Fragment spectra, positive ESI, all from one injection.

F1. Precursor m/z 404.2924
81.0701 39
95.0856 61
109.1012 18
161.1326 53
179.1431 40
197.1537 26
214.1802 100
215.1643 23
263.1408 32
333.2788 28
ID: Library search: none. Ranked ion formulas (unconfirmed): C21H43NO4P+ (score 0.30, explains 100%). Small ions: 161.1326 C12H17+, 109.1012 C8H13+, 95.0856 C7H11+, 81.0701 C6H9+. Retention 645 s.

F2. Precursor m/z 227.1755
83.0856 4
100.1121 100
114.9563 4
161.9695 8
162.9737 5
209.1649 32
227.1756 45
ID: C12H23N2O2+; most likely C12H22N2O2 as [M+H]+. No structure assigned. Retention 747 s.
Possible structures for C12H22N2O2 [M+H]+ (probability): 1,8-diazacyclotetradecane-2,7-dione, O=C1CCCCC(=O)NCCCCCCN1: 26% | none of these: 74%
Peak assignments: 227.1756 C12H23N2O2+ precursor | 209.1649 C12H21N2O+ loss of H2O | 100.1121 C6H14N+ loss of C6H9NO2 | 83.0856 C6H11+ loss of C6H12N2O2

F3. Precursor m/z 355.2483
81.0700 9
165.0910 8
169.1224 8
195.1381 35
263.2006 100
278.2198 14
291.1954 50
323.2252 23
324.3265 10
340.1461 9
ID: C20H35O5+; most likely C20H34O5 as [M+H]+. No structure assigned. Retention 649 s.
Peak assignments: 291.1954 C18H27O3+ loss of C2H8O2 | 263.2006 C17H27O2+ loss of C3H8O3 | 195.1381 C12H19O2+ loss of C8H16O3 | 169.1224 C10H17O2+ loss of C10H18O3 | 165.0910 C10H13O2+ loss of C10H22O3 | 81.0700 C6H9+

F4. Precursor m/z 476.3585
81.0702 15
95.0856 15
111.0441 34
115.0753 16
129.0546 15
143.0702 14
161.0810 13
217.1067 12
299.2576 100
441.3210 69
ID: Tentative composition C25H50NO7+. Retention 678 s.
Peak assignments: 441.3210 C25H45O6+ loss of H2O + NH3 | 299.2576 C18H35O3+ loss of C7H15NO4 | 217.1067 C10H17O5+ | 161.0810 C7H13O4+ | 143.0702 C7H11O3+ | 129.0546 C6H9O3+ | 115.0753 C6H11O2+ | 111.0441 C6H7O2+ | 95.0856 C7H11+ | 81.0702 C6H9+

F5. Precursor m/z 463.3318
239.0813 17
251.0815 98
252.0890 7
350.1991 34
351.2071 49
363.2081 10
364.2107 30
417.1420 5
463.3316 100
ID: [M+H]+ of C30H42N2O2; a weak lead is 1,4-bis(octylamino)anthracene-9,10-dione, CCCCCCCCNc1ccc(NCCCCCCCC)c2c1C(=O)c1ccccc1C2=O or something close to it. Retention 720 s.
Possible structures for C30H42N2O2 [M+H]+ (probability): 1,4-bis(octylamino)anthracene-9,10-dione, CCCCCCCCNc1ccc(NCCCCCCCC)c2c1C(=O)c1ccccc1C2=O: 26% | 1,4-bis(2-ethylhexylamino)anthracene-9,10-dione, CCCCC(CC)CNc1ccc(NCC(CC)CCCC)c2c1C(=O)c1ccccc1C2=O: 26% | none of these: 48%
Peak assignments: 463.3316 C30H43N2O2+ precursor | 363.2081 C23H27N2O2+ loss of C7H16 | 351.2071 C22H27N2O2+ loss of C8H16 | 350.1991 C22H26N2O2+• | 251.0815 C15H11N2O2+ | 239.0813 C14H11N2O2+

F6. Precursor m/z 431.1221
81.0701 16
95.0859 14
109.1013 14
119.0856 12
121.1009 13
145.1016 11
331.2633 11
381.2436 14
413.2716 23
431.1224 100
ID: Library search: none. No formula scored well. Small ions: 145.1016 C11H13+, 121.1009 C9H13+, 119.0856 C9H11+, 109.1013 C8H13+, 95.0859 C7H11+, 81.0701 C6H9+. Retention 650 s.

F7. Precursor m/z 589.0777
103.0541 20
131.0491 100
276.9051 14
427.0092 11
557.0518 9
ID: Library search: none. Ranked ion formulas (unconfirmed): C25H26KO12S+ (score 0.35, explains 92%). Small ions: 103.0541 C8H7+. Retention 700 s.

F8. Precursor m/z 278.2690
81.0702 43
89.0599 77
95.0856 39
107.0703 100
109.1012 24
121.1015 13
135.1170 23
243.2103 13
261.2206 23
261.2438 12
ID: [M+NH4]+ of C15H32O3; a weak lead is 2-(2-undecoxyethoxy)ethanol, CCCCCCCCCCCOCCOCCO or something close to it. Retention 642 s.
Possible structures for C15H32O3 [M+NH4]+ (probability): 2-(2-undecoxyethoxy)ethanol, CCCCCCCCCCCOCCOCCO: 32% | none of these: 68%
Peak assignments: 135.1170 C10H15+ loss of C5H21NO3 | 121.1015 C9H13+ loss of C6H23NO3 | 109.1012 C8H13+ loss of C7H23NO3 | 107.0703 C4H11O3+ loss of C11H25N | 95.0856 C7H11+ loss of C8H25NO3 | 81.0702 C6H9+ loss of C9H27NO3

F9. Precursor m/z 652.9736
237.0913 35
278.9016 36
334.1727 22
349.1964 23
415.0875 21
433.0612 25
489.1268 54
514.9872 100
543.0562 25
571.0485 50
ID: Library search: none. No formula scored well. Retention 695 s.

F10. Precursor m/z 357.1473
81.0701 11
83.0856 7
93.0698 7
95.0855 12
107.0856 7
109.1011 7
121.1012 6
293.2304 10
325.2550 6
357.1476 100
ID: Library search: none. No formula scored well. Small ions: 121.1012 C9H13+, 109.1011 C8H13+, 107.0856 C8H11+, 95.0855 C7H11+, 93.0698 C7H9+, 83.0856 C6H11+, 81.0701 C6H9+. Retention 636 s.

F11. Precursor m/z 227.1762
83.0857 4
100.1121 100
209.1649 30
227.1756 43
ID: C12H23N2O2+; most likely C12H22N2O2 as [M+H]+. No structure assigned. Retention 813 s.
Possible structures for C12H22N2O2 [M+H]+ (probability): 1,8-diazacyclotetradecane-2,7-dione, O=C1CCCCC(=O)NCCCCCCN1: 38% | none of these: 62%
Peak assignments: 227.1756 C12H23N2O2+ precursor | 209.1649 C12H21N2O+ loss of H2O | 100.1121 C6H14N+ loss of C6H9NO2 | 83.0857 C6H11+ loss of C6H12N2O2

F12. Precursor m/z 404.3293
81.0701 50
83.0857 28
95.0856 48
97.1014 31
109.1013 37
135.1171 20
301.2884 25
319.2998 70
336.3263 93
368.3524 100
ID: Tentative composition C23H47ClNO2+. Retention 702 s.
Peak assignments: 368.3524 C23H46NO2+ loss of HCl | 336.3263 C22H42NO+ loss of CH5ClO | 135.1171 C10H15+ | 109.1013 C8H13+ | 97.1014 C7H13+ | 95.0856 C7H11+ | 83.0857 C6H11+ | 81.0701 C6H9+

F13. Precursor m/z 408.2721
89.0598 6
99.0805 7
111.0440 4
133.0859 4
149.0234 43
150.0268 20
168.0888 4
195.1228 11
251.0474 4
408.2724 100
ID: Tentative composition C21H39NNaO5+. This scan alone may not settle the call. Retention 657 s.
Peak assignments: 408.2724 C21H39NNaO5+ precursor | 195.1228 C8H19O5+ | 149.0234 C8H5O3+ | 111.0440 C6H7O2+ | 99.0805 C6H11O+

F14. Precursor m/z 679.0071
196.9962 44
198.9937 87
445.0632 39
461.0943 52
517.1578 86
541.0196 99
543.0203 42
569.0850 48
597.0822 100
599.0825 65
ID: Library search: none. No formula scored well. Retention 709 s.

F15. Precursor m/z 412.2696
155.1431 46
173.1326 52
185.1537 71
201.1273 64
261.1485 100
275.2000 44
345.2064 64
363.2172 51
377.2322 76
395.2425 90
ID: Tentative composition C22H38NO6+. Retention 649 s.
Peak assignments: 395.2425 C22H35O6+ loss of NH3 | 377.2322 C22H33O5+ loss of H2O + NH3 | 363.2172 C21H31O5+ loss of CH7NO | 345.2064 C21H29O4+ loss of CH9NO2 | 275.2000 C18H27O2+ loss of C4H11NO4 | 201.1273 C14H17O+ | 185.1537 C11H21O2+ | 173.1326 C13H17+ | 155.1431 C10H19O+

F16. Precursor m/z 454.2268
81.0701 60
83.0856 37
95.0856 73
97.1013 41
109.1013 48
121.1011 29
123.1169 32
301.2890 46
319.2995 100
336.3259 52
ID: Tentative composition C19H36NO11+. The call may need more than this one scan. Retention 719 s.
Peak assignments: 123.1169 C9H15+ | 121.1011 C9H13+ | 109.1013 C8H13+ | 97.1013 C7H13+ | 95.0856 C7H11+ | 83.0856 C6H11+ | 81.0701 C6H9+

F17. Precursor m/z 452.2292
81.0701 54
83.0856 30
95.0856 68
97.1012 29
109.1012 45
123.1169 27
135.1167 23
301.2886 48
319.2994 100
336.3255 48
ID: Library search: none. No formula scored well. Small ions: 135.1167 C10H15+, 123.1169 C9H15+, 109.1012 C8H13+, 97.1012 C7H13+, 95.0856 C7H11+, 83.0856 C6H11+, 81.0701 C6H9+. Retention 719 s.

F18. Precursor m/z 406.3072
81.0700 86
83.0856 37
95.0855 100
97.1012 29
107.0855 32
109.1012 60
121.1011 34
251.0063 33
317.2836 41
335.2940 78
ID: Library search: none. Ranked ion formulas (unconfirmed): C23H40N3O3+ (score 0.15, explains 87%); C21H45NO4P+ (score 0.12, explains 87%). Small ions: 121.1011 C9H13+, 109.1012 C8H13+, 107.0855 C8H11+, 97.1012 C7H13+, 95.0855 C7H11+, 83.0856 C6H11+, 81.0700 C6H9+. Retention 634 s.

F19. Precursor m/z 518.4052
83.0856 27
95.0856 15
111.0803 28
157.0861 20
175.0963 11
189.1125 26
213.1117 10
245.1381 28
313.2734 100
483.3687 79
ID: Tentative composition C28H56NO7+. Retention 706 s.
Peak assignments: 483.3687 C28H51O6+ loss of H2O + NH3 | 313.2734 C19H37O3+ | 245.1381 C12H21O5+ | 213.1117 C11H17O4+ | 189.1125 C9H17O4+ | 175.0963 C8H15O4+ | 157.0861 C8H13O3+ | 111.0803 C7H11O+ | 95.0856 C7H11+ | 83.0856 C6H11+

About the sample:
Source given for the study: environmental samples
MS platform: Q Exactive
Material: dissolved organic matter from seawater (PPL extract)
Extract: solid phase extraction (PPL), methanol
Method: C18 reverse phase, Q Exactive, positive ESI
Title: Lab ETNP 2017 and 2018
Tags: DOM, marine metabolomes
